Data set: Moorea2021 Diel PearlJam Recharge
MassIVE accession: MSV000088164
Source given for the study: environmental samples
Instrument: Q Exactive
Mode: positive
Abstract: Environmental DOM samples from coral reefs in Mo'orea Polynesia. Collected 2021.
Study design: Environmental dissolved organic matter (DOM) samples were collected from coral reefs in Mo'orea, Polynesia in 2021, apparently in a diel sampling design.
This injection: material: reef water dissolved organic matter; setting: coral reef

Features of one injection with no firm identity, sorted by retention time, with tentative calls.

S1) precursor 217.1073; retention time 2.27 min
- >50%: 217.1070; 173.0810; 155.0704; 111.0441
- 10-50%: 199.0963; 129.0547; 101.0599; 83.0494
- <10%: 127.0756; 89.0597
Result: [M+H]+ of C10H16O5; a weak lead is Lactone G (AA-DEG), O=C1CCCCC(=O)OCCOCCO1 or something close to it.
Fragment ions: 217.1070 = precursor; 199.0963 = C10H15O4+ (loss of H2O); 173.0810 = C8H13O4+ (loss of C2H4O); 155.0704 = C8H11O3+ (loss of C2H6O2); 129.0547 = C6H9O3+ (loss of C4H8O2); 127.0756 = C7H11O2+ (loss of C3H6O3); 111.0441 = C6H7O2+; 101.0599 = C5H9O2+; 89.0597 = C4H9O2+; 83.0494 = C5H7O+
Candidates for C10H16O5 [M+H]+, with the chance of each: Lactone G (AA-DEG), O=C1CCCCC(=O)OCCOCCO1 (0.43); none of these (0.57)

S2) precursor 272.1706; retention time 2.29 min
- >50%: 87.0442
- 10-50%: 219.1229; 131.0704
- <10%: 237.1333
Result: Likely formula C10H22O7 ([M+NH4]+, ion C10H26NO7+).
Fragment ions: 237.1333 = C10H21O6+ (loss of H2O + NH3); 219.1229 = C10H19O5+ (loss of 2 H2O + NH3); 131.0704 = C6H11O3+; 87.0442 = C4H7O2+

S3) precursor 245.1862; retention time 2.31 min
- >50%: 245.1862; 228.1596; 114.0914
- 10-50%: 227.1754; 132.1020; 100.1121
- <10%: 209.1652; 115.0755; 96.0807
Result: [M+H]+ of C12H24N2O3, probably N-(6-aminohexanoyl)-6-aminohexanoic acid, NCCCCCC(=O)NCCCCCC(=O)O.
Fragment ions: 245.1862 = precursor; 228.1596 = C12H22NO3+ (loss of NH3); 227.1754 = C12H23N2O2+ (loss of H2O); 209.1652 = C12H21N2O+ (loss of 2 H2O); 132.1020 = C6H14NO2+ (*NCCCCCC(=O)O); 115.0755 = C6H11O2+ (*CCCCCC(=O)O); 114.0914 = C6H12NO+ (*C(=O)CCCCCN); 100.1121 = C6H14N+; 96.0807 = C6H10N+
Candidates for C12H24N2O3 [M+H]+, with the chance of each: N-(6-aminohexanoyl)-6-aminohexanoic acid, NCCCCCC(=O)NCCCCCC(=O)O (0.74); none of these (0.26)

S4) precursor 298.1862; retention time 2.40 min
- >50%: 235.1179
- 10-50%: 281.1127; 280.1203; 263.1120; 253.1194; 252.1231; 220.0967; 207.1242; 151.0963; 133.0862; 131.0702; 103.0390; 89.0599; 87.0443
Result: Likely formula C12H24O7 ([M+NH4]+, ion C12H28NO7+). A better scan would help confirm this.
Fragment ions: 235.1179 = C10H19O6+ (loss of C2H9NO); 151.0963 = C6H15O4+; 133.0862 = C6H13O3+; 131.0702 = C6H11O3+; 103.0390 = C4H7O3+; 89.0599 = C4H9O2+; 87.0443 = C4H7O2+
Candidates for C12H24O7 [M+NH4]+, with the chance of each: CCOC(=O)COCCOCCOCCOCCO (0.21); none of these (0.79)

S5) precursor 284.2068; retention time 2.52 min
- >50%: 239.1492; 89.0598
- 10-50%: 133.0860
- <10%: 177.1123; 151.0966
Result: Tentatively 3,6,9,12,15-Pentaoxaheptadecan-1-ol, CCOCCOCCOCCOCCOCCO (C12H26O6, [M+NH4]+). Likely class: Organooxygen compounds.
Fragment ions: 239.1492 = C10H23O6+ (loss of C2H7N); 151.0966 = C6H15O4+; 133.0860 = C6H13O3+; 89.0598 = C4H9O2+
Candidates for C12H26O6 [M+NH4]+, with the chance of each: 3,6,9,12,15-Pentaoxaheptadecan-1-ol, CCOCCOCCOCCOCCOCCO (0.55); none of these (0.45)

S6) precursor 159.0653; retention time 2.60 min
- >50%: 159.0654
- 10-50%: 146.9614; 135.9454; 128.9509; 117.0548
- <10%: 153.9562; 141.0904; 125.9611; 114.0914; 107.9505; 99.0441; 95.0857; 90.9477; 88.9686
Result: Reads as inorganic or metal-containing ion.

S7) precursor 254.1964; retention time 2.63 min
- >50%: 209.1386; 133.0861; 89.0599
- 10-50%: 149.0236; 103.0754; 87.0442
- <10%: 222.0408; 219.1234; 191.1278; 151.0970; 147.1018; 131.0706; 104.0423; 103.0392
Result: Likely formula C11H24O5 ([M+NH4]+, ion C11H28NO5+).
Fragment ions: 209.1386 = C9H21O5+ (loss of C2H7N); 191.1278 = C9H19O4+ (loss of C2H9NO); 151.0970 = C6H15O4+; 133.0861 = C6H13O3+; 131.0706 = C6H11O3+; 103.0754 = C5H11O2+; 103.0392 = C4H7O3+; 89.0599 = C4H9O2+; 87.0442 = C4H7O2+

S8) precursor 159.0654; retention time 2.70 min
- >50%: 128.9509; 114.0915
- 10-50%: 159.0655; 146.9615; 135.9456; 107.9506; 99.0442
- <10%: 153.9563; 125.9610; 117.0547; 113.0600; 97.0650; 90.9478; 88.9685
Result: Composition C7H11O4+; not identified further. A better scan would help confirm this. Some main peaks are unassigned, so the spectrum may be mixed.

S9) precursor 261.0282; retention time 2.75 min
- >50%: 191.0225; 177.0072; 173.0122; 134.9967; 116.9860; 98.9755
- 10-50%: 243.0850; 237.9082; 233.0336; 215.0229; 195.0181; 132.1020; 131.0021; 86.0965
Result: Likely calcium adduct ion: CaC8H13O7+.

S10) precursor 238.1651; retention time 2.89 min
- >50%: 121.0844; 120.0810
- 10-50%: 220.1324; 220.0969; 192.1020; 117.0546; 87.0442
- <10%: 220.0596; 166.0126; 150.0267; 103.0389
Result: Composition C10H24NO5+; not identified further. A better scan would help confirm this.

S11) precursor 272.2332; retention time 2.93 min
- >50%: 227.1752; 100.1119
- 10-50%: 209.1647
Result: Ion formula probably C14H30N3O2+. A better scan would help confirm this.
Fragment ions: 227.1752 = C12H23N2O2+ (loss of C2H7N); 209.1647 = C12H21N2O+ (loss of C2H9NO); 100.1119 = C6H14N+

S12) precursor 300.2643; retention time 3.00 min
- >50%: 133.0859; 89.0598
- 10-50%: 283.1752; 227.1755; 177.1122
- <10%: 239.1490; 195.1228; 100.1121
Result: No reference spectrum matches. Formula: undetermined. Low-mass fragments fit 100.1121 C6H14N+, 89.0598 C4H9O2+.

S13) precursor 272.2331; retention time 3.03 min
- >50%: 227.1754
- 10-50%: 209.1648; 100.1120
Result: Ion formula probably C14H30N3O2+. A better scan would help confirm this.
Fragment ions: 227.1754 = C12H23N2O2+ (loss of C2H7N); 209.1648 = C12H21N2O+ (loss of C2H9NO); 100.1120 = C6H14N+

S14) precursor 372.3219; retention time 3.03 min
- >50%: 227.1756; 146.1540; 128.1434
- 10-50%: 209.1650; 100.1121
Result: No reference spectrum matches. Tentative formulas, best first: C20H42N3O3+, score 0.73. The first would be C20H41N3O3 as [M+H]+. Assuming C20H42N3O3+: assigned ions: 227.1756 C12H23N2O2+, 146.1540 C8H20NO+, 128.1434 C8H18N+, 100.1121 C6H14N+.

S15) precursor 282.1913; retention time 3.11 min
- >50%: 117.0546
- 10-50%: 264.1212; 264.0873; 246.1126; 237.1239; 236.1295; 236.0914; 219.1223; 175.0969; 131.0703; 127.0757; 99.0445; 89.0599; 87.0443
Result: Ion formula probably C12H28NO6+.
Fragment ions: 219.1223 = C10H19O5+ (loss of C2H9NO); 131.0703 = C6H11O3+; 127.0757 = C7H11O2+; 117.0546 = C5H9O3+; 99.0445 = C5H7O2+; 89.0599 = C4H9O2+; 87.0443 = C4H7O2+

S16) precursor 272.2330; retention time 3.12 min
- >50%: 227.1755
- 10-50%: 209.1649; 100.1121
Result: Ion formula probably C14H30N3O2+. A better scan would help confirm this.
Fragment ions: 227.1755 = C12H23N2O2+ (loss of C2H7N); 209.1649 = C12H21N2O+ (loss of C2H9NO); 100.1121 = C6H14N+

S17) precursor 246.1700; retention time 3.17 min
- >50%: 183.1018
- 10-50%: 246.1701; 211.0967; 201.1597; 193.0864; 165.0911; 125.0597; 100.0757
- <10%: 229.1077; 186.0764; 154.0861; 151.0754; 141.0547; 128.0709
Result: Likely formula C12H20O4 ([M+NH4]+, ion C12H24NO4+).
Fragment ions: 246.1701 = precursor; 183.1018 = C10H15O3+ (loss of C2H9NO); 165.0911 = C10H13O2+ (loss of C2H11NO2); 151.0754 = C9H11O2+ (loss of C3H13NO2); 125.0597 = C7H9O2+

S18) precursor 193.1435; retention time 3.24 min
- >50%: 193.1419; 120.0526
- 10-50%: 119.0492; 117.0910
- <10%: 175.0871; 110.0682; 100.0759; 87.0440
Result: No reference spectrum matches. Formula: undetermined. Low-mass fragments fit 117.0910 C6H13O2+.

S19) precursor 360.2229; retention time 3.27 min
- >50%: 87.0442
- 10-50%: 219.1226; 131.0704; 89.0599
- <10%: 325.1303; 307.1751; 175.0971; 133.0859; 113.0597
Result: Ion formula probably C14H34NO9+. Another ion of the same compound would help confirm this.
Fragment ions: 307.1751 = C14H27O7+ (loss of 2 H2O + NH3); 175.0971 = C8H15O4+; 133.0859 = C6H13O3+; 131.0704 = C6H11O3+; 113.0597 = C6H9O2+; 89.0599 = C4H9O2+; 87.0442 = C4H7O2+

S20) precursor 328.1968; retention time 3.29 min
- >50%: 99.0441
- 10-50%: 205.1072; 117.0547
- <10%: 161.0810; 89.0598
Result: Tentatively O=C(O)CCOCCOCCOCCOCCOCCO (C13H26O8, [M+NH4]+).
Fragment ions: 161.0810 = C7H13O4+; 117.0547 = C5H9O3+; 99.0441 = C5H7O2+; 89.0598 = C4H9O2+
Candidates for C13H26O8 [M+NH4]+, with the chance of each: O=C(O)CCOCCOCCOCCOCCOCCO (0.58); none of these (0.42)

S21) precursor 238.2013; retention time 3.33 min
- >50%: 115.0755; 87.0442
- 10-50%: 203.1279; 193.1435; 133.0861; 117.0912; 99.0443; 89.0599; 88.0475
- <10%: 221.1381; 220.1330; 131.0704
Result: Likely formula C11H24O4 ([M+NH4]+, ion C11H28NO4+). A better scan would help confirm this.
Fragment ions: 193.1435 = C9H21O4+ (loss of C2H7N); 117.0912 = C6H13O2+; 115.0755 = C6H11O2+; 99.0443 = C5H7O2+; 89.0599 = C4H9O2+; 87.0442 = C4H7O2+

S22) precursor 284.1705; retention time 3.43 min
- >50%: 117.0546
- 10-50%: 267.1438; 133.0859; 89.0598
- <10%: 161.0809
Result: Tentatively COC(=O)COCCOCCOCCOCCO (C11H22O7, [M+NH4]+).
Fragment ions: 267.1438 = C11H23O7+ (loss of NH3); 133.0859 = C6H13O3+; 117.0546 = C5H9O3+; 89.0598 = C4H9O2+
Candidates for C11H22O7 [M+NH4]+, with the chance of each: COC(=O)COCCOCCOCCOCCO (0.69); none of these (0.31)

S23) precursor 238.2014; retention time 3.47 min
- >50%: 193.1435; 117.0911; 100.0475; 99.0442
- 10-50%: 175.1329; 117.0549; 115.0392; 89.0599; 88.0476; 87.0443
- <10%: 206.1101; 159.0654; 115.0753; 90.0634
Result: Likely formula C11H24O4 ([M+NH4]+, ion C11H28NO4+). A better scan would help confirm this.
Fragment ions: 193.1435 = C9H21O4+ (loss of C2H7N); 175.1329 = C9H19O3+ (loss of C2H9NO); 117.0911 = C6H13O2+; 117.0549 = C5H9O3+; 115.0753 = C6H11O2+; 99.0442 = C5H7O2+; 89.0599 = C4H9O2+; 87.0443 = C4H7O2+

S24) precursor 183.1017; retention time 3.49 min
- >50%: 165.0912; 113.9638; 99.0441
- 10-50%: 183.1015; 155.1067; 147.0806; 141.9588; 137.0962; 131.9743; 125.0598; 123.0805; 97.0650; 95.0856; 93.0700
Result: Likely formula C10H14O3 ([M+H]+, ion C10H15O3+).
Fragment ions: 183.1015 = precursor; 165.0912 = C10H13O2+ (loss of H2O); 155.1067 = C9H15O2+ (loss of CO); 147.0806 = C10H11O+ (loss of 2 H2O); 137.0962 = C9H13O+ (loss of CH2O2); 125.0598 = C7H9O2+ (loss of C3H6O); 123.0805 = C8H11O+ (loss of C2H4O2); 99.0441 = C5H7O2+ (loss of C5H8O); 97.0650 = C6H9O+ (loss of C4H6O2); 95.0856 = C7H11+ (loss of C3H4O3); 93.0700 = C7H9+ (loss of C3H6O3)

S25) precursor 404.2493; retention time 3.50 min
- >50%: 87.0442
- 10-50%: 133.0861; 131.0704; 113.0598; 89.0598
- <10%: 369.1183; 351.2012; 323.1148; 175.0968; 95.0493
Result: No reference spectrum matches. Formula: undetermined. Low-mass fragments fit 133.0861 C6H13O3+, 131.0704 C6H11O3+, 113.0598 C6H9O2+, 89.0598 C4H9O2+, 87.0442 C4H7O2+.

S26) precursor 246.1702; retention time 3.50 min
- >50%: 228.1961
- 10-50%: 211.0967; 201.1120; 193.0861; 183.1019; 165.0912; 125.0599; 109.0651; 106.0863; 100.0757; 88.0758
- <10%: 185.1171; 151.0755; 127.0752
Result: Composition C12H24NO4+; not identified further.
Fragment ions: 201.1120 = C10H17O4+ (loss of C2H7N); 185.1171 = C10H17O3+ (loss of C2H7NO); 183.1019 = C10H15O3+ (loss of C2H9NO); 165.0912 = C10H13O2+ (loss of C2H11NO2); 151.0755 = C9H11O2+ (loss of C3H13NO2); 127.0752 = C7H11O2+; 125.0599 = C7H9O2+; 109.0651 = C7H9O+; 106.0863 = C4H12NO2+; 100.0757 = C5H10NO+; 88.0758 = C4H10NO+

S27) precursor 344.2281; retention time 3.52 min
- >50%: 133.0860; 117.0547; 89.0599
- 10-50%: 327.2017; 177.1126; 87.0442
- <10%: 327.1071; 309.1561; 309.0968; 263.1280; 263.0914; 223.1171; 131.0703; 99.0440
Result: Likely heptaethylene glycol, OCCOCCOCCOCCOCCOCCOCCO or a close isomer (C14H30O8, [M+NH4]+).
Fragment ions: 327.2017 = C14H31O8+ (loss of NH3); 177.1126 = C8H17O4+; 133.0860 = C6H13O3+; 131.0703 = C6H11O3+; 117.0547 = C5H9O3+; 99.0440 = C5H7O2+; 89.0599 = C4H9O2+; 87.0442 = C4H7O2+
Candidates for C14H30O8 [M+NH4]+, with the chance of each: heptaethylene glycol, OCCOCCOCCOCCOCCOCCOCCO (0.14); none of these (0.86)

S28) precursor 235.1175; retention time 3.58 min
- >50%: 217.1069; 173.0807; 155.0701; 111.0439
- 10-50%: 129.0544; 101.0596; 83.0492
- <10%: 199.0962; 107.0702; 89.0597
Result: Tentatively 6-[2-(2-hydroxyethoxy)ethoxy]-6-oxohexanoic acid, O=C(O)CCCCC(=O)OCCOCCO (C10H18O6, [M+H]+).
Fragment ions: 217.1069 = C10H17O5+ (loss of H2O); 199.0962 = C10H15O4+ (loss of 2 H2O); 173.0807 = C8H13O4+ (loss of C2H6O2); 155.0701 = C8H11O3+ (loss of C2H8O3); 129.0544 = C6H9O3+; 111.0439 = C6H7O2+; 107.0702 = C4H11O3+; 101.0596 = C5H9O2+; 89.0597 = C4H9O2+; 83.0492 = C5H7O+
Candidates for C10H18O6 [M+H]+, with the chance of each: 6-[2-(2-hydroxyethoxy)ethoxy]-6-oxohexanoic acid, O=C(O)CCCCC(=O)OCCOCCO (0.53); bis(2-hydroxyethyl) hexanedioate, O=C(CCCCC(=O)OCCO)OCCO (0.18); none of these (0.29)

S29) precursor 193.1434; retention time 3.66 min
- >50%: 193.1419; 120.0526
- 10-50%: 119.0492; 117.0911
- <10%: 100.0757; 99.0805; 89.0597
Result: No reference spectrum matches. Formula: undetermined. Low-mass fragments fit 117.0911 C6H13O2+, 89.0597 C4H9O2+.
